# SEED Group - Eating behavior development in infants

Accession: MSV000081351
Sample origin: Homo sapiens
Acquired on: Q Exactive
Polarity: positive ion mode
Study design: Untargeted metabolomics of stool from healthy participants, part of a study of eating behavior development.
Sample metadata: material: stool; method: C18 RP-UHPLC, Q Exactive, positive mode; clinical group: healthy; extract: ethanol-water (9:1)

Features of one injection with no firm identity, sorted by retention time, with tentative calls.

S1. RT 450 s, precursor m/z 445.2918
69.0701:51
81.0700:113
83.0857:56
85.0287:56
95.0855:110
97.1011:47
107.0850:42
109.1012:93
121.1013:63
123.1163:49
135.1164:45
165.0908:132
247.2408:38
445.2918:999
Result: Low-mass fragments fit 135.1164 C10H15+, 123.1163 C9H15+, 121.1013 C9H13+, 109.1012 C8H13+, 107.0850 C8H11+, 97.1011 C7H13+, 95.0855 C7H11+, 85.0287 C4H5O2+, 83.0857 C6H11+, 81.0700 C6H9+, 69.0701 C5H9+. Formula candidates: C25H42NaO5+ (score 0.29, explains 96%); C27H41O5+ (score 0.29, explains 96%). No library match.

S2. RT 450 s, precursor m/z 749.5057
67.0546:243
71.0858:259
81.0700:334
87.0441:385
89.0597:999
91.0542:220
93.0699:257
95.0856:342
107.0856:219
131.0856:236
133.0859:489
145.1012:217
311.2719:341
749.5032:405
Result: Low-mass fragments fit 145.1012 C11H13+, 131.0856 C10H11+, 107.0856 C8H11+, 95.0856 C7H11+, 93.0699 C7H9+, 91.0542 C7H7+, 89.0597 C4H9O2+, 87.0441 C4H7O2+, 81.0700 C6H9+, 71.0858 C5H11+, 67.0546 C5H7+. Formula candidates: C39H73O13+ (score 0.25, explains 100%); C38H74N2O10P+ (score 0.08, explains 100%). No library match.

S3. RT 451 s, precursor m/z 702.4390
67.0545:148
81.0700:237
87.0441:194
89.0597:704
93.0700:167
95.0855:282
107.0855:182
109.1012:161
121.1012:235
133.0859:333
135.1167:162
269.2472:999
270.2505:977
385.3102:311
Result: Low-mass fragments fit 135.1167 C10H15+, 121.1012 C9H13+, 109.1012 C8H13+, 107.0855 C8H11+, 95.0855 C7H11+, 93.0700 C7H9+, 89.0597 C4H9O2+, 87.0441 C4H7O2+, 81.0700 C6H9+, 67.0545 C5H7+. No confident formula. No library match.

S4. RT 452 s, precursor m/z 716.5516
57.0703:211 = C4H9+
69.0702:48 = C5H9+
71.0858:251 = C5H11+
73.0650:80 = C4H9O+
83.0856:41 = C6H11+
85.1013:153 = C6H13+
87.0441:139 = C4H7O2+
89.0597:999 = C4H9O2+
95.0855:41 = C7H11+
97.1012:43 = C7H13+
117.0910:79 = C6H13O2+
133.0859:476
177.1123:160 = C8H17O4+
447.3465:46
Result: Tentatively CCCCCCCCCCCCCCOCCOCCOCCOCCOCCOCCOCCOCCOCCOCCOCCO or a related isomer (C36H74O12, [M+NH4]+). (p = 0.55).
Ranked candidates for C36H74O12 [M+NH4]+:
- CCCCCCCCCCCCCCOCCOCCOCCOCCOCCOCCOCCOCCOCCOCCOCCO, p=0.55
- other, p=0.45

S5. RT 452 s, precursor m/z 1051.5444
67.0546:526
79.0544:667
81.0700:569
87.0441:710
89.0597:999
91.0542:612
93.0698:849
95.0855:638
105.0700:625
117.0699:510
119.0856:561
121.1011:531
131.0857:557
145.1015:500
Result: Low-mass fragments fit 145.1015 C11H13+, 131.0857 C10H11+, 121.1011 C9H13+, 119.0856 C9H11+, 117.0699 C9H9+, 105.0700 C8H9+, 95.0855 C7H11+, 93.0698 C7H9+, 91.0542 C7H7+, 89.0597 C4H9O2+, 87.0441 C4H7O2+, 81.0700 C6H9+, 79.0544 C6H7+, 67.0546 C5H7+. No confident formula. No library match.

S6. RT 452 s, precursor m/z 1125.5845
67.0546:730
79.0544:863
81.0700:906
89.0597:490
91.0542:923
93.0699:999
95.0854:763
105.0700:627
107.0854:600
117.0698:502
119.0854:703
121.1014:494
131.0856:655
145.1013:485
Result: Low-mass fragments fit 145.1013 C11H13+, 131.0856 C10H11+, 121.1014 C9H13+, 119.0854 C9H11+, 117.0698 C9H9+, 107.0854 C8H11+, 105.0700 C8H9+, 95.0854 C7H11+, 93.0699 C7H9+, 91.0542 C7H7+, 89.0597 C4H9O2+, 81.0700 C6H9+, 79.0544 C6H7+, 67.0546 C5H7+. No confident formula. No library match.

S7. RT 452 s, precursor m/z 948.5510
67.0545:627 = C5H7+
79.0544:652 = C6H7+
81.0700:999 = C6H9+
89.0598:649 = C4H9O2+
91.0542:630 = C7H7+
93.0699:853 = C7H9+
95.0855:997 = C7H11+
107.0855:721 = C8H11+
119.0855:781 = C9H11+
121.1012:850 = C9H13+
131.0856:759 = C10H11+
133.1012:708
145.1012:673 = C11H13+
391.3363:651 = C29H43+
Result: Likely formula C47H78O18 ([M+NH4]+, ion C47H82NO18+). (p = 0.81)

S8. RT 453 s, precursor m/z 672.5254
57.0703:206 = C4H9+
69.0701:41 = C5H9+
71.0857:232 = C5H11+
73.0650:87 = C4H9O+
81.0699:37
83.0856:40 = C6H11+
85.1012:170 = C6H13+
87.0441:93 = C4H7O2+
89.0597:999 = C4H9O2+
97.1011:50 = C7H13+
117.0909:71 = C6H13O2+
133.0858:498
177.1120:153 = C8H17O4+
447.3470:44
Result: Tentatively CCCCCCCCCCCCCCOCCOCCOCCOCCOCCOCCOCCOCCOCCOCCO or a related isomer (C34H70O11, [M+NH4]+). (p = 0.59).
Ranked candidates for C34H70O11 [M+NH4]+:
- CCCCCCCCCCCCCCOCCOCCOCCOCCOCCOCCOCCOCCOCCOCCO, p=0.59
- other, p=0.41

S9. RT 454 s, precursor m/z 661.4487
67.0546:189 = C5H7+
71.0858:234 = C5H11+
81.0700:326 = C6H9+
87.0441:297 = C4H7O2+
89.0597:626 = C4H9O2+
93.0699:233 = C7H9+
95.0856:275 = C7H11+
109.1012:209 = C8H13+
121.1010:217 = C9H13+
131.0855:168 = C10H11+
133.0860:377
283.2630:323 = C18H35O2+
285.2571:486 = C21H33+
661.4501:999 = precursor
Result: Likely formula C33H66O11 ([M+Na]+, ion C33H66NaO11+). Another ion of the same compound would help confirm this. (p = 0.85)

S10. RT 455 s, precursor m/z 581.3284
59.0495:291 = C3H7O+
67.0545:305 = C5H7+
69.0701:236 = C5H9+
81.0700:396 = C6H9+
91.0542:340 = C7H7+
95.0854:453 = C7H11+
105.0698:394 = C8H9+
119.0855:462 = C9H11+
133.1011:357
147.1167:535 = C11H15+
161.1324:280 = C12H17+
259.2416:999 = C19H31+
521.3114:459 = C29H45O8+
581.3289:805 = precursor
Result: Tentative composition C29H50NaO10+. Another ion of the same compound would help confirm this. (p = 0.54)

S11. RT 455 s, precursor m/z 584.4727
57.0703:246 = C4H9+
69.0701:37
71.0858:260 = C5H11+
73.0650:75 = C4H9O+
83.0856:41 = C6H11+
85.1012:165 = C6H13+
87.0441:48 = C4H7O2+
89.0597:999 = C4H9O2+
97.1011:53 = C7H13+
117.0909:55 = C6H13O2+
133.0858:492
177.1120:144 = C8H17O4+
285.2804:34
447.3472:36
Result: Tentatively CCCCCCCCCCCCCCOCCOCCOCCOCCOCCOCCOCCOCCO or a related isomer (C30H62O9, [M+NH4]+). Class: Organooxygen compounds. (p = 0.50).
Ranked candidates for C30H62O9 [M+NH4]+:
- CCCCCCCCCCCCCCOCCOCCOCCOCCOCCOCCOCCOCCO, p=0.50
- other, p=0.50

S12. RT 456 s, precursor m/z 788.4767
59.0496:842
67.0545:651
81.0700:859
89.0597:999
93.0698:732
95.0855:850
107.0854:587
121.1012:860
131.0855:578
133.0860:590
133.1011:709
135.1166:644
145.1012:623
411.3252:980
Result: Low-mass fragments fit 145.1012 C11H13+, 135.1166 C10H15+, 131.0855 C10H11+, 121.1012 C9H13+, 107.0854 C8H11+, 95.0855 C7H11+, 93.0698 C7H9+, 89.0597 C4H9O2+, 81.0700 C6H9+, 67.0545 C5H7+, 59.0496 C3H7O+. No confident formula. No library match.

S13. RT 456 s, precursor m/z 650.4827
57.0704:126 = C4H9+
67.0545:171 = C5H7+
69.0702:133 = C5H9+
71.0858:165 = C5H11+
81.0700:283 = C6H9+
87.0441:333 = C4H7O2+
89.0597:999 = C4H9O2+
95.0853:242 = C7H11+
109.1013:128 = C8H13+
133.0858:474
177.1119:156 = C8H17O4+
281.2476:120 = C18H33O2+
283.2626:324 = C18H35O2+
307.2620:956
Result: Tentative composition C32H69NNaO10+. Another ion of the same compound would help confirm this. (p = 0.77)

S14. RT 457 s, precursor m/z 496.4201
57.0703:221 = C4H9+
69.0702:32
71.0858:256 = C5H11+
73.0650:57 = C4H9O+
83.0856:35
85.1012:186 = C6H13+
89.0597:999
97.1011:45 = C7H13+
133.0858:445
177.1120:122
283.1744:87 = C12H27O7+
285.2783:47
447.3464:34
479.3941:79 = C26H55O7+
Result: Tentatively 3,6,9,12,15,18-Hexaoxadotriacontan-1-ol, CCCCCCCCCCCCCCOCCOCCOCCOCCOCCOCCO or a related isomer (C26H54O7, [M+NH4]+). Class: Organooxygen compounds. (p = 0.58).
Ranked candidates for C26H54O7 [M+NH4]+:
- 3,6,9,12,15,18-Hexaoxadotriacontan-1-ol, CCCCCCCCCCCCCCOCCOCCOCCOCCOCCOCCO, p=0.58
- other, p=0.42

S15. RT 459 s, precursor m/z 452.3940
57.0703:228 = C4H9+
71.0858:255 = C5H11+
73.0650:44 = C4H9O+
83.0856:39
85.1012:179 = C6H13+
89.0597:999
97.1011:48 = C7H13+
98.9841:85
133.0859:495
151.0964:38
177.1120:92
239.1487:143 = C10H23O6+
435.3677:140 = C24H51O6+
447.3462:34
Result: Tentatively CCCCCCCCCCCCCCOCCOCCOCCOCCOCCO or a related isomer (C24H50O6, [M+NH4]+). Class: Organooxygen compounds. (p = 0.55).
Ranked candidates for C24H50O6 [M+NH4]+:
- CCCCCCCCCCCCCCOCCOCCOCCOCCOCCO, p=0.55
- other, p=0.45

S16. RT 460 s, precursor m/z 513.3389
57.0703:62 = C4H9+
71.0857:47 = C5H11+
81.0700:46 = C6H9+
87.0441:53 = C4H7O2+
89.0597:234 = C4H9O2+
95.0855:57 = C7H11+
109.1011:30 = C8H13+
133.0858:115
171.1376:29 = C10H19O2+
177.1121:28 = C8H17O4+
283.2625:558 = C18H35O2+
284.2659:198
285.2683:31
513.3394:999 = precursor
Result: Tentative composition C26H50NaO8+. Another ion of the same compound would help confirm this. (p = 0.88)

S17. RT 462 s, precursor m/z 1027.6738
67.0545:331 = C5H7+
79.0543:433 = C6H7+
81.0698:455 = C6H9+
87.0442:494 = C4H7O2+
89.0597:999 = C4H9O2+
91.0540:576 = C7H7+
93.0697:373 = C7H9+
95.0854:452 = C7H11+
117.0693:351 = C9H9+
119.0854:340 = C9H11+
131.0853:381 = C10H11+
133.0860:573
145.1013:367 = C11H13+
159.1161:356 = C12H15+
Result: Likely formula C50H100O19 ([M+Na]+, ion C50H100NaO19+). Another ion of the same compound would help confirm this. (p = 0.84)

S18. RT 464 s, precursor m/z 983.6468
67.0545:380 = C5H7+
79.0543:322 = C6H7+
81.0700:405 = C6H9+
87.0441:525 = C4H7O2+
89.0597:999 = C4H9O2+
91.0540:322 = C7H7+
93.0699:380 = C7H9+
95.0855:272 = C7H11+
105.0699:256 = C8H9+
107.0853:197 = C8H11+
119.0855:280 = C9H11+
121.1010:209 = C9H13+
131.0856:247 = C10H11+
133.0860:421
Result: Likely formula C48H96O18 ([M+Na]+, ion C48H96NaO18+). Another ion of the same compound would help confirm this. (p = 0.86)

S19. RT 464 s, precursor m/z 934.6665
87.0441:50 = C4H7O2+
89.0597:290 = C4H9O2+
133.0858:154
177.1120:34
283.2625:999 = C18H35O2+
284.2657:78
Result: Likely CCCCCCCCCCCCCCCC(=O)OCCOCCOCCOCCOCCOCCOCCOCCOCCOCCOCCOCCOCCOCCOCCO or a close isomer (C46H92O17, [M+NH4]+). Class: Fatty Acyls. (p = 0.71).
Ranked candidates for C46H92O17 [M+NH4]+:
- CCCCCCCCCCCCCCCC(=O)OCCOCCOCCOCCOCCOCCOCCOCCOCCOCCOCCOCCOCCOCCOCCO, p=0.71
- other, p=0.29

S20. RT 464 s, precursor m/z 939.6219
67.0547:105 = C5H7+
71.0857:90 = C5H11+
79.0542:101 = C6H7+
87.0439:247 = C4H7O2+
89.0597:749 = C4H9O2+
91.0540:106 = C7H7+
95.0854:189 = C7H11+
107.0854:108 = C8H11+
131.0858:89 = C10H11+
133.0856:374
283.2621:360 = C18H35O2+
284.2657:380
285.2693:220
939.6212:999 = precursor
Result: Tentatively CCCCCCCCCCCCCCCC(=O)OCCOCCOCCOCCOCCOCCOCCOCCOCCOCCOCCOCCOCCOCCOCCO or a related isomer (C46H92O17, [M+Na]+). Class: Fatty Acyls. Another ion of the same compound would help confirm this. (p = 0.66)

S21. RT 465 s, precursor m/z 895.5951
67.0547:84 = C5H7+
79.0545:85 = C6H7+
81.0699:112 = C6H9+
87.0442:75 = C4H7O2+
89.0597:196 = C4H9O2+
93.0699:88 = C7H9+
95.0857:86 = C7H11+
107.0856:84 = C8H11+
121.1014:79 = C9H13+
133.0855:143
284.2653:140
285.2694:75
639.3625:71
895.5958:999 = precursor
Result: Tentatively CCCCCCCCCCCCCCCC(=O)OCCOCCOCCOCCOCCOCCOCCOCCOCCOCCOCCOCCOCCOCCO or a related isomer (C44H88O16, [M+Na]+). Another ion of the same compound would help confirm this. (p = 0.56)

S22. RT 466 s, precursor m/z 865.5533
67.0545:342 = C5H7+
71.0857:240 = C5H11+
79.0544:271 = C6H7+
81.0700:417 = C6H9+
87.0441:498 = C4H7O2+
89.0597:999 = C4H9O2+
91.0543:322 = C7H7+
93.0698:360 = C7H9+
95.0854:432 = C7H11+
107.0855:244 = C8H11+
121.1011:248 = C9H13+
131.0854:347 = C10H11+
133.0860:516
865.5442:408 = precursor
Result: Likely formula C42H82O16 ([M+Na]+, ion C42H82NaO16+). Another ion of the same compound would help confirm this. (p = 0.72)

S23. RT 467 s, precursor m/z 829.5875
57.0703:25
59.0496:27
71.0858:21
87.0441:43 = C4H7O2+
89.0597:250 = C4H9O2+
133.0859:126
177.1121:31
283.2627:999 = C18H35O2+
284.2660:88
Result: Tentatively CCCCCCCCCCCCCCCC(=O)OCCOCCOCCOCCOCCOCCOCCOCCOCCOCCOCCOCCOCCO or a related isomer (C42H84O15, [M+H]+). (p = 0.66).
Ranked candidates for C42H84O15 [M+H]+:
- CCCCCCCCCCCCCCCC(=O)OCCOCCOCCOCCOCCOCCOCCOCCOCCOCCOCCOCCOCCO, p=0.66
- other, p=0.34

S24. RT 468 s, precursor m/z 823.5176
67.0546:238 = C5H7+
71.0859:304 = C5H11+
79.0545:263 = C6H7+
81.0699:345 = C6H9+
87.0441:425 = C4H7O2+
89.0596:991 = C4H9O2+
93.0698:301 = C7H9+
95.0856:332 = C7H11+
107.0856:188 = C8H11+
109.1012:194 = C8H13+
121.1013:289 = C9H13+
133.0859:425
485.3035:263
823.5184:999 = precursor
Result: Tentatively CCCCCCCCCCCCCCCC(=O)OCCOCCOCCOCCOCCOCCOCCOCCOCCOCCOCCOCCO or a related isomer (C40H80O14, [M+K]+). Another ion of the same compound would help confirm this. (p = 0.63)

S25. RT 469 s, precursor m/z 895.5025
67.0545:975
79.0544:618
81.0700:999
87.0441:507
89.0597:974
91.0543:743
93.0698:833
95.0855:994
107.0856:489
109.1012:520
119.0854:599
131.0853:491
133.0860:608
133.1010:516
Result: Low-mass fragments fit 131.0853 C10H11+, 119.0854 C9H11+, 109.1012 C8H13+, 107.0856 C8H11+, 95.0855 C7H11+, 93.0698 C7H9+, 91.0543 C7H7+, 89.0597 C4H9O2+, 87.0441 C4H7O2+, 81.0700 C6H9+, 79.0544 C6H7+, 67.0545 C5H7+. No confident formula. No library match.

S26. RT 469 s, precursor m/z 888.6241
81.0700:316 = C6H9+
87.0441:243 = C4H7O2+
89.0597:495 = C4H9O2+
91.0543:190 = C7H7+
93.0700:235 = C7H9+
95.0855:263 = C7H11+
107.0857:183 = C8H11+
119.0854:188 = C9H11+
121.1013:209 = C9H13+
133.0856:240
143.1066:631 = C8H15O2+
171.1379:999 = C10H19O2+
199.1691:938 = C12H23O2+
227.2003:572 = C14H27O2+
Result: Likely formula C44H86O16 ([M+NH4]+, ion C44H90NO16+). (p = 0.73)

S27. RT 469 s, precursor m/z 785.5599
57.0703:21
87.0441:31
89.0597:217 = C4H9O2+
95.0854:25
133.0858:119
177.1122:27
283.2626:999 = C18H35O2+
284.2658:94
Result: Likely CCCCCCCCCCCCCCCC(=O)OCCOCCOCCOCCOCCOCCOCCOCCOCCOCCOCCOCCO or a close isomer (C40H80O14, [M+H]+). (p = 0.72).
Ranked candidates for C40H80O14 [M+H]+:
- CCCCCCCCCCCCCCCC(=O)OCCOCCOCCOCCOCCOCCOCCOCCOCCOCCOCCOCCO, p=0.72
- other, p=0.28

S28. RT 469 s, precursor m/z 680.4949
57.0703:33
67.0545:43 = C5H7+
71.0857:27
73.0286:47 = C3H5O2+
81.0700:24
87.0440:35
89.0597:108 = C4H9O2+
95.0854:29
109.1012:54 = C8H13+
133.0859:51
199.1327:780 = C11H19O3+
200.1359:40
227.2006:999 = C14H27O2+
228.2039:71
Result: Likely formula C35H66O11 ([M+NH4]+, ion C35H70NO11+). (p = 0.77)

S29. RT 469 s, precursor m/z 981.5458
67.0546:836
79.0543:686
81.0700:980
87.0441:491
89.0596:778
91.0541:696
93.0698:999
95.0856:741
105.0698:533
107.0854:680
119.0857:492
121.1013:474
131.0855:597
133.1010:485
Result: Low-mass fragments fit 131.0855 C10H11+, 121.1013 C9H13+, 119.0857 C9H11+, 107.0854 C8H11+, 105.0698 C8H9+, 95.0856 C7H11+, 93.0698 C7H9+, 91.0541 C7H7+, 89.0596 C4H9O2+, 87.0441 C4H7O2+, 81.0700 C6H9+, 79.0543 C6H7+, 67.0546 C5H7+. No confident formula. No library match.
